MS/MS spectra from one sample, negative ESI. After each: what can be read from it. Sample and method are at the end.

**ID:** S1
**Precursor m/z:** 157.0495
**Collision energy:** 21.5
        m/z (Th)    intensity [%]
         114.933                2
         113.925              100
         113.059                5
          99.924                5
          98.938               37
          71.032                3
Likely inorganic or metal-containing ion. The spectrum may be mixed. Retention 4.3 min.

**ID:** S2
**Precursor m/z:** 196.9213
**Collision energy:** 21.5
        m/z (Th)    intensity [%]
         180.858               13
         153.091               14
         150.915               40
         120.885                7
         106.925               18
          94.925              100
Likely inorganic or metal-containing ion. This scan alone may not settle the call. Retention 4.3 min.

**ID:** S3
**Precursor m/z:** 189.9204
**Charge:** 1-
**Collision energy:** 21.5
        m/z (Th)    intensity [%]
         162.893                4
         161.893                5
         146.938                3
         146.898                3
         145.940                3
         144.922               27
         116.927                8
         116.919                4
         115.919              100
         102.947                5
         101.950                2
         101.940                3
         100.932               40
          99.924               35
Likely inorganic or metal-containing ion. Retention 4.3 min.

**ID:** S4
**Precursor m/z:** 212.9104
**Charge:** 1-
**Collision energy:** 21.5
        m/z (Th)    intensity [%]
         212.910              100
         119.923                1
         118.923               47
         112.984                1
Likely inorganic or metal-containing ion. Retention 4.2 min.

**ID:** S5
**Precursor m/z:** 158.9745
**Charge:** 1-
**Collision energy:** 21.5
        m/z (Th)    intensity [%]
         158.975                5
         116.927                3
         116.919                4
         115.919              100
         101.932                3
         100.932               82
Likely inorganic or metal-containing ion. Retention 4.3 min.

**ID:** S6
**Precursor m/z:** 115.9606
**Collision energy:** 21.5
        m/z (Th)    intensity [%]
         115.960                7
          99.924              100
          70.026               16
Likely inorganic or metal-containing ion. The spectrum may be mixed. Retention 4.3 min.

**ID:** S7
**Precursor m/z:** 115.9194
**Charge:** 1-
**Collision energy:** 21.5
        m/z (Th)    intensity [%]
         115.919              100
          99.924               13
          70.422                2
Likely inorganic or metal-containing ion. This scan alone may not settle the call. Retention 4.2 min.

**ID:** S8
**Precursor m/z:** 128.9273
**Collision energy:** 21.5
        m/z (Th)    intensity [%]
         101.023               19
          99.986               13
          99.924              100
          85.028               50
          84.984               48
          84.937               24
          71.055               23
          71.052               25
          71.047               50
Likely inorganic or metal-containing ion. This scan alone may not settle the call. The spectrum may be mixed. Retention 4.3 min.

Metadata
Species: Solanum lycopersicum
MS platform: Thermo Q Exactive Plus Orbitrap
Material: roots
Strain: Moneymaker
Extract: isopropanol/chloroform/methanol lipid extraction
Method: C30 reversed phase, negative mode
Treatment: control (no waterlogging)
Sample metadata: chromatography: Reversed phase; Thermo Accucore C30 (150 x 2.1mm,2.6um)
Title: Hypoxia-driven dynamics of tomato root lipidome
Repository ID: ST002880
